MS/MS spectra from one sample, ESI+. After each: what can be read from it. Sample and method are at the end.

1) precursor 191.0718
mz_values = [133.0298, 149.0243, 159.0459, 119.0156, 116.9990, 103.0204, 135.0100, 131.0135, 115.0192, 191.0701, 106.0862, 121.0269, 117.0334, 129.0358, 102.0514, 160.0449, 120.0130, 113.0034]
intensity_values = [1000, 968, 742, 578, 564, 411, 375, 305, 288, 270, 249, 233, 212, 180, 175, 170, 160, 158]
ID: Losses from the precursor: CH4O to 159.0459, C3H6 to 149.0243, C4H8 to 135.0100. RT 14.4 min. Collision energy 13.

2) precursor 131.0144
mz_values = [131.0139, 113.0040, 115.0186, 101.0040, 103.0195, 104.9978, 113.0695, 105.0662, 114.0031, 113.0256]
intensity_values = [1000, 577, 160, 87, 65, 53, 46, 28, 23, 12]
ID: Ion formula probably C5H7O2S+. (p = 0.68). RT 14.0 min. Collision energy 8.
Peak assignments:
131.0139 C5H7O2S+ precursor
113.0040 C5H5OS+ loss of H2O
103.0195 C4H7OS+ loss of CO
101.0040 C4H5OS+ loss of CH2O

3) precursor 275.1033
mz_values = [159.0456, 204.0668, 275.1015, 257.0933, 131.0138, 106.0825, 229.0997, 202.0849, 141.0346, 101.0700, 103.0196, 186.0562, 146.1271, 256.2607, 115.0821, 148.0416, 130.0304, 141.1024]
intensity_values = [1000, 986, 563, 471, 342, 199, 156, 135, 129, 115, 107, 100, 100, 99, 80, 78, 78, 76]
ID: Formula candidates: C11H19N2O4S+ (score 0.58, explains 50%). If right, neutral C11H18N2O4S, [M+H]+. Assuming C11H19N2O4S+: fragments: 257.0933 C11H17N2O3S+, 204.0668 C8H14NO3S+, 186.0562 C8H12NO2S+, 159.0456 C7H11O2S+, 148.0416 C5H10NO2S+, 141.0346 C7H9OS+, 131.0138 C5H7O2S+, 130.0304 C5H8NOS+, 103.0196 C4H7OS+, 101.0700 C4H9N2O+. RT 14.3 min. Collision energy 20.

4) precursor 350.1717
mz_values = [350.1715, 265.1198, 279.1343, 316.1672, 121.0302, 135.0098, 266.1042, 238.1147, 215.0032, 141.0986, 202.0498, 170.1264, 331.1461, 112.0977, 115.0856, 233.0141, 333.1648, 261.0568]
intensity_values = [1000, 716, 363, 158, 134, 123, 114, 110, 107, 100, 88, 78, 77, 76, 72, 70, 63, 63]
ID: By mass alone: 115.0856 C5H11N2O+. RT 13.9 min. Collision energy 26.

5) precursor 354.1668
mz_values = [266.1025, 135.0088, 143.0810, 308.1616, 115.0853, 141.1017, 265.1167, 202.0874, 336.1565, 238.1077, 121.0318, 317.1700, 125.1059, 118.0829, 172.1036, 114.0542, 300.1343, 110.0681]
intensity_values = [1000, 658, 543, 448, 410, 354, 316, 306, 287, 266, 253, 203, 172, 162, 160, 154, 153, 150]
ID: Losses from the precursor: CH2O2 to 308.1616, 3 H2O to 300.1343. By mass alone: 125.1059 C7H13N2+, 115.0853 C5H11N2O+. RT 14.3 min. Collision energy 26.

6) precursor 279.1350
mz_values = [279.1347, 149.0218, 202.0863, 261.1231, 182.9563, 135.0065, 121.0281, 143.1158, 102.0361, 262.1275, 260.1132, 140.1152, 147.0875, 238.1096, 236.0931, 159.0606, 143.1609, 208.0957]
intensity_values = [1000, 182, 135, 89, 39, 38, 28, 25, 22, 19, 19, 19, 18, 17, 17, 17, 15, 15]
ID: Losses from the precursor: H2O to 261.1231. RT 14.0 min. Collision energy 20.

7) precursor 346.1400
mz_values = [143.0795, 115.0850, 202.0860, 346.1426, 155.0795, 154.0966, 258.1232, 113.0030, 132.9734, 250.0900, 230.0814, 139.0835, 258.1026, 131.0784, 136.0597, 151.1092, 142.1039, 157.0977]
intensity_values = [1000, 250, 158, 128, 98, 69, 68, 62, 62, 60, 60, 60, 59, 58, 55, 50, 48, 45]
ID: By mass alone: 155.0795 C7H11N2O2+, 143.0795 C6H11N2O2+, 115.0850 C5H11N2O+. RT 14.4 min. Collision energy 25.

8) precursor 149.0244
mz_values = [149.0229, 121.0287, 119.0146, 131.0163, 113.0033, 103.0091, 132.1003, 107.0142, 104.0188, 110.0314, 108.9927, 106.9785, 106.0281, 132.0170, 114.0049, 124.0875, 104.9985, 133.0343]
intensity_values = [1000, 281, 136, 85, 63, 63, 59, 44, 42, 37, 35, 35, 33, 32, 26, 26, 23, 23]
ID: Losses from the precursor: CO to 121.0287, CH2O to 119.0146, 2 H2O to 113.0033, C2H2O to 107.0142. RT 14.2 min. Collision energy 9.

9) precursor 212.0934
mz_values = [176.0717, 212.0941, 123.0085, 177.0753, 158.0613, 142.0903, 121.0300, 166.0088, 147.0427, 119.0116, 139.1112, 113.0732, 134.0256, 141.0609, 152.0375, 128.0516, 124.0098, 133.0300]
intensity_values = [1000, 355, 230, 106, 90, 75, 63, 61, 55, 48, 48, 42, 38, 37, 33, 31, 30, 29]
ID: Losses from the precursor: 2 H2O to 176.0717. Formula candidates: C7H18NO4S+ (score 0.78, explains 40%). If right, neutral C7H17NO4S, [M+H]+. Assuming C7H18NO4S+: fragment formulas: 176.0717 C7H14NO2S+, 158.0613 C7H12NOS+, 121.0300 C4H9O2S+. RT 14.3 min. Collision energy 14.5.

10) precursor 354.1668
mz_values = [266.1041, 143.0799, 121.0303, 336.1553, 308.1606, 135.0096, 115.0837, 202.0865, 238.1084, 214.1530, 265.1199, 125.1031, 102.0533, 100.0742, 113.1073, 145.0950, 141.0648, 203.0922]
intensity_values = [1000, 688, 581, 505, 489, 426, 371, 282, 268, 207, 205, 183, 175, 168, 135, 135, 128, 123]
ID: Losses from the precursor: H2O to 336.1553, CH2O2 to 308.1606. By mass alone: 143.0799 C6H11N2O2+, 141.0648 C6H9N2O2+, 100.0742 C5H10NO+. RT 13.9 min. Collision energy 26.

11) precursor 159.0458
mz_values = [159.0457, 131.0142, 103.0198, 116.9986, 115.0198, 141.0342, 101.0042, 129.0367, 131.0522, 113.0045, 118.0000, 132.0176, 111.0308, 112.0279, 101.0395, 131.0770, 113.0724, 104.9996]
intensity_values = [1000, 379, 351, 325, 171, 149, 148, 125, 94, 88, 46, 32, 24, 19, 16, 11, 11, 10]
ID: Losses from the precursor: H2O to 141.0342, C2H4 to 131.0142, C3H6 to 116.9986, C2H6O to 113.0045. RT 14.3 min. Collision energy 10.

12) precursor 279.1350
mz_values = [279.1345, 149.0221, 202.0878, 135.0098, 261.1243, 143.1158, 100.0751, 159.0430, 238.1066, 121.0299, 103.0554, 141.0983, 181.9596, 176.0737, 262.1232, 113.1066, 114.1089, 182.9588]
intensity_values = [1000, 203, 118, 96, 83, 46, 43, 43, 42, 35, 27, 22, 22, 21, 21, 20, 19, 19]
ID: Losses from the precursor: H2O to 261.1243. Formula candidates: C11H23N2O4S+ (score 0.50, explains 35%). RT 14.3 min. Collision energy 20.

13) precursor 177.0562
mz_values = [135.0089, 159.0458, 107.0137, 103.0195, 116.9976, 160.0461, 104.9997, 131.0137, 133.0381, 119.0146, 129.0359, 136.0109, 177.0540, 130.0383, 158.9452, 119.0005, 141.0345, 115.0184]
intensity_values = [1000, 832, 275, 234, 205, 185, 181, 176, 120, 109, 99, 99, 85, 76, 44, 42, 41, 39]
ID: Likely aluminium adduct ion: AlC5H12NO4+. (p = 0.73). RT 14.2 min. Collision energy 11.7.

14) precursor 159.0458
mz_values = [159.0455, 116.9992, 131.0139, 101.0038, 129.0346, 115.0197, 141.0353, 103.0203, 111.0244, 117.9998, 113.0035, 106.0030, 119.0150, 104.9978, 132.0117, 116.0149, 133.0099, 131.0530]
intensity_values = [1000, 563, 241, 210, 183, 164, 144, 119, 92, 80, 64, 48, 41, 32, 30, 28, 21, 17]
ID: Losses from the precursor: H2O to 141.0353, C2H4 to 131.0139, CH2O to 129.0346, C3H6 to 116.9992. RT 14.0 min. Collision energy 10.

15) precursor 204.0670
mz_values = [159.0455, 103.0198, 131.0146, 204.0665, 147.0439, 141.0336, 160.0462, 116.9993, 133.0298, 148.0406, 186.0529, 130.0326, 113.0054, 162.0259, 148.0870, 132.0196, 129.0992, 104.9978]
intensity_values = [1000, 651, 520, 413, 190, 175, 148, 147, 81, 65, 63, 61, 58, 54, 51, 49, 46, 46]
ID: Losses from the precursor: CH3NO to 159.0455. Formula candidates: C8H14NO3S+ (score 0.79, explains 41%). Assuming C8H14NO3S+: assigned ions: 159.0455 C7H11O2S+, 148.0406 C5H10NO2S+, 133.0298 C5H9O2S+, 131.0146 C5H7O2S+, 116.9993 C4H5O2S+, 103.0198 C4H7OS+. RT 14.0 min. Collision energy 14.

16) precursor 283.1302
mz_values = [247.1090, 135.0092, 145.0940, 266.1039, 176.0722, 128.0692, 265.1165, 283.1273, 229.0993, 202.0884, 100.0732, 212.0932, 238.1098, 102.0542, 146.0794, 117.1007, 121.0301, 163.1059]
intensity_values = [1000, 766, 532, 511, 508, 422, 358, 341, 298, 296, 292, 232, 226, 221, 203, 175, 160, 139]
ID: C10H23N2O5S+; most likely C10H22N2O5S as [M+H]+. No structure assigned. (p = 0.76). RT 14.3 min. Collision energy 20.
Peak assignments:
283.1273 C10H23N2O5S+ precursor
247.1090 C10H19N2O3S+ loss of 2 H2O
212.0932 C7H18NO4S+ loss of C3H5NO
202.0884 C9H16NO2S+ loss of CH7NO3
176.0722 C7H14NO2S+
163.1059 C6H15N2O3+
146.0794 C6H12NO3+
135.0092 C4H7O3S+
128.0692 C6H10NO2+
121.0301 C4H9O2S+
117.1007 C5H13N2O+
102.0542 C4H8NO2+

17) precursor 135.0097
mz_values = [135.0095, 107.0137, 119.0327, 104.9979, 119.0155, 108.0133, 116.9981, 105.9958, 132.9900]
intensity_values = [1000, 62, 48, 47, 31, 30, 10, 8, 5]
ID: Losses from the precursor: H2O to 116.9981, CO to 107.0137, CH2O to 104.9979. RT 14.3 min. Collision energy 8.

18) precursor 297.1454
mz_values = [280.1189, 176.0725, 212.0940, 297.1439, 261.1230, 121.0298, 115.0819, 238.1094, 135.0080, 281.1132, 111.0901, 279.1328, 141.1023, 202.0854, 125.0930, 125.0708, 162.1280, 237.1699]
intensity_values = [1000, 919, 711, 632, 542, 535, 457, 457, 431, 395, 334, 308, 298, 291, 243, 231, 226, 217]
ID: Losses from the precursor: NH3 to 280.1189, 2 H2O to 261.1230. By mass alone: 111.0901 C6H11N2+. RT 14.1 min. Collision energy 21.

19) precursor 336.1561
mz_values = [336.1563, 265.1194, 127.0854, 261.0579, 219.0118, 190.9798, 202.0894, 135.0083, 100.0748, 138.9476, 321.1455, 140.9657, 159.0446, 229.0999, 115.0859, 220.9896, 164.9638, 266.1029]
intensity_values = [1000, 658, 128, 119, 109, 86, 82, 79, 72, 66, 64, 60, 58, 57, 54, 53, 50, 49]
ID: By mass alone: 127.0854 C6H11N2O+, 100.0748 C5H10NO+. Formula candidates: C13H26N3O5S+ (score 0.15, explains 38%). RT 14.4 min. Collision energy 24.

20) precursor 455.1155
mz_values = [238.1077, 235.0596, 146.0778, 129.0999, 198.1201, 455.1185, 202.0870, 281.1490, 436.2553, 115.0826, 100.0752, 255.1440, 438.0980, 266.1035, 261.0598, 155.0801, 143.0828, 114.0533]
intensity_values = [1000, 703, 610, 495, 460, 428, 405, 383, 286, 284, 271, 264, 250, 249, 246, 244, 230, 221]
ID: By mass alone: 155.0801 C7H11N2O2+, 114.0533 C5H8NO2+. Formula candidates: C13H23N6O10S+ (score 0.27, explains 70%). RT 14.2 min. Collision energy 34.

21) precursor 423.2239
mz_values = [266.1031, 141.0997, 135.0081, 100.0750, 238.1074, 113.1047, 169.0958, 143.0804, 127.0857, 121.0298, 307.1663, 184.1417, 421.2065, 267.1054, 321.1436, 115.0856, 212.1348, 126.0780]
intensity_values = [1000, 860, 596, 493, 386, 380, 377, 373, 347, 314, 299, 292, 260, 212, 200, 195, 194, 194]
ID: By mass alone: 143.0804 C6H11N2O2+, 115.0856 C5H11N2O+, 100.0750 C5H10NO+. RT 14.3 min. Collision energy 31.

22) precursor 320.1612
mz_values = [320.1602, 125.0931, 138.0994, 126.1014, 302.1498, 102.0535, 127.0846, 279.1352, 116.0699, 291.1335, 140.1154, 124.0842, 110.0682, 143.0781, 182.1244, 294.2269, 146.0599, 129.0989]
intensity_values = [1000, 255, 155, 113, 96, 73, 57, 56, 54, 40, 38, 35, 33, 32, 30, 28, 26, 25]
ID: Losses from the precursor: H2O to 302.1498. By mass alone: 126.1014 C6H12N3+, 102.0535 C4H8NO2+. RT 14.3 min. Collision energy 23.

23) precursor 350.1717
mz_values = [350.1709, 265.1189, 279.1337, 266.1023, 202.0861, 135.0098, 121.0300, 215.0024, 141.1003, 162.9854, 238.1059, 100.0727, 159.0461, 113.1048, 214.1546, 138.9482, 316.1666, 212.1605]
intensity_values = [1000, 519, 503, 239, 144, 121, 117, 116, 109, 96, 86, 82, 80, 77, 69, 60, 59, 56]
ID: By mass alone: 141.1003 C7H13N2O+. Formula candidates: C14H28N3O5S+ (score 0.19, explains 46%). RT 14.4 min. Collision energy 26.

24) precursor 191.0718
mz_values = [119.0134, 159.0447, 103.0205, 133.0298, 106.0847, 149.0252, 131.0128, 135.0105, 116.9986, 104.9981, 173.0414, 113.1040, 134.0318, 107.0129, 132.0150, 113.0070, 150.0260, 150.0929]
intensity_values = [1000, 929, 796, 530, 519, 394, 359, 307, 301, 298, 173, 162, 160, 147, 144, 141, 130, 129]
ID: Losses from the precursor: CH4O to 159.0447, C3H6 to 149.0252. RT 14.0 min. Collision energy 13.

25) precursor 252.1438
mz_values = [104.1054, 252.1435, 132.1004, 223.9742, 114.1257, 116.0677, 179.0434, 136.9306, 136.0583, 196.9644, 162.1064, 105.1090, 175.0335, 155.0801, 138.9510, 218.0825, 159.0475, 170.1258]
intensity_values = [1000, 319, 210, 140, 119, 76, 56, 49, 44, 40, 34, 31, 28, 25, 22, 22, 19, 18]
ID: By mass alone: 132.1004 C6H14NO2+, 104.1054 C5H14NO+. RT 14.1 min. Collision energy 18.

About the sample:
Source: Homo sapiens
MS platform: Agilent 6550 QTOF
Method: HILIC positive mode
Material: follicular fluid
Clinical group: unexplained infertility
Sample: sample source: Follicular fluid; fertility status: UI
Project: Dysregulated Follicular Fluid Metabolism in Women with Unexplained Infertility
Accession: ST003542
